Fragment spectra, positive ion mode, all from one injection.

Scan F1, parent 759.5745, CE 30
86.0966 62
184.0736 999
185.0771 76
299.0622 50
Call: Likely the lipid PC 34:2 (C42H80NO8P, [M+H]+). What was isolated is the M+1 isotope of that ion. The spectrum may be mixed. Retention time: 6.8 min.

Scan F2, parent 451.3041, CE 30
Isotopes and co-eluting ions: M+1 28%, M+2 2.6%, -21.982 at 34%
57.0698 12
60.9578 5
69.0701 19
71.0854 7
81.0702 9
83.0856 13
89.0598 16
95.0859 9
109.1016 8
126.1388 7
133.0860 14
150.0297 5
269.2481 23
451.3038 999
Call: Ion formula C24H44NaO6+; adduct and structure open. This scan alone may not settle the call. Retention time: 6.8 min.
Annotated peaks: 57.0698: C4H9+ | 69.0701: C5H9+ | 71.0854: C5H11+ | 81.0702: C6H9+ | 83.0856: C6H11+ | 95.0859: C7H11+ | 109.1016: C8H13+ | 269.2481: C17H33O2+ | 451.3038: precursor
Candidates for C24H44O6 [M+Na]+, with the chance of each: Sorbitan monooleate, CCCCCCCCC=CCCCCCCCC(=O)OCC(O)C1OCC(O)C1O, p=0.28 | other, p=0.72

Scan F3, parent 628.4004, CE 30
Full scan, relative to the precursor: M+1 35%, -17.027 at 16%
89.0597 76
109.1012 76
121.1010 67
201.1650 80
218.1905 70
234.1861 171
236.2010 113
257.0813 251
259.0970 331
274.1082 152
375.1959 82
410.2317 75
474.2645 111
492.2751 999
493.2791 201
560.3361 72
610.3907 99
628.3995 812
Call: Formula candidates: C40H54NO5+, score 0.89. Assuming C40H54NO5+: fragments: 610.3907 C40H52NO4+, 560.3361 C35H46NO5+, 492.2751 C30H38NO5+, 474.2645 C30H36NO4+, 375.1959 C25H27O3+, 274.1082 C15H16NO4+, 259.0970 C15H15O4+, 257.0813 C15H13O4+, 236.2010 C15H26NO+, 234.1861 C15H24NO+, 218.1905 C15H24N+, 201.1650 C15H21+, 121.1010 C9H13+, 109.1012 C8H13+. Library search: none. Retention time: 6.8 min.

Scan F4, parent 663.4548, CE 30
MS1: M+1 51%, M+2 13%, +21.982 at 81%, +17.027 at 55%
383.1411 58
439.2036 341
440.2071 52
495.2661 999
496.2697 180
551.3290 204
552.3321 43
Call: Likely Tris(2,4-di-tert-butylphenyl)phosphate, CC(C)(C)c1ccc(OP(=O)(Oc2ccc(C(C)(C)C)cc2C(C)(C)C)Oc2ccc(C(C)(C)C)cc2C(C)(C)C)c(C(C)(C)C)c1 (C42H63O4P, [M+H]+). Retention time: 6.8 min.
Annotated peaks: 383.1411: C22H24O4P+ | 439.2036: C26H32O4P+ | 495.2661: C30H40O4P+ | 551.3290: C34H48O4P+
Candidates for C42H63O4P [M+H]+, with the chance of each: Tris(2,4-di-tert-butylphenyl)phosphate, CC(C)(C)c1ccc(OP(=O)(Oc2ccc(C(C)(C)C)cc2C(C)(C)C)Oc2ccc(C(C)(C)C)cc2C(C)(C)C)c(C(C)(C)C)c1, p=0.83 | other, p=0.17

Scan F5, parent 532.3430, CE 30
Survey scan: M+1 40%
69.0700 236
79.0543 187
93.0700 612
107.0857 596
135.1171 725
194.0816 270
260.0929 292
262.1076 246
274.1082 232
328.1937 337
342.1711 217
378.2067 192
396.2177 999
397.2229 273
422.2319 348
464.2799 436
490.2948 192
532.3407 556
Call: Precursor loses C3H6 to 490.2948, C5H8 to 464.2799. Formula candidates: C34H46NO4+, score 0.90. Assuming C34H46NO4+: main product ions: 490.2948 C31H40NO4+, 464.2799 C29H38NO4+, 422.2319 C26H32NO4+, 396.2177 C24H30NO4+, 378.2067 C24H28NO3+, 342.1711 C20H24NO4+, 274.1082 C15H16NO4+, 262.1076 C14H16NO4+, 260.0929 C14H14NO4+, 194.0816 C10H12NO3+, 135.1171 C10H15+, 107.0857 C8H11+, 93.0700 C7H9+, 79.0543 C6H7+, 69.0700 C5H9+. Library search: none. Retention time: 6.8 min.

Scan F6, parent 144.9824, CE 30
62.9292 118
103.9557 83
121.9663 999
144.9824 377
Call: Reads as inorganic or metal-containing ion. Retention time: 6.8 min.

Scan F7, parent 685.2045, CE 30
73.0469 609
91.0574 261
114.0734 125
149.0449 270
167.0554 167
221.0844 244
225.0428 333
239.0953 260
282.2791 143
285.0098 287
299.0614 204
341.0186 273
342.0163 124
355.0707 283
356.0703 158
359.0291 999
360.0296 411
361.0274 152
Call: Reads as siloxane background ion. The spectrum may be mixed. Retention time: 6.8 min.

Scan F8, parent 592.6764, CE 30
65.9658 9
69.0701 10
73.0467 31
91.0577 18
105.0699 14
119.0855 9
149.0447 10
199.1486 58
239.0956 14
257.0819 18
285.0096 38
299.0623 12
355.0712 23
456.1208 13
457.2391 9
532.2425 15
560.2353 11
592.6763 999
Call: Reads as siloxane background ion. The spectrum may be mixed. Retention time: 6.8 min.

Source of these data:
Acquired on: Thermo Orbitrap Exploris 120
Study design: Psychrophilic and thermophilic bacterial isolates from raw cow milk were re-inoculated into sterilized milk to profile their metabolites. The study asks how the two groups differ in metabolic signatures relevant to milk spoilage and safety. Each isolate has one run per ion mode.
This injection: method: positive ion mode; treatment: thermophilic isolate inoculated, 55 C for 48 hours; strain: isolate CR2; group: thermophile; material: sterilized milk culture
Data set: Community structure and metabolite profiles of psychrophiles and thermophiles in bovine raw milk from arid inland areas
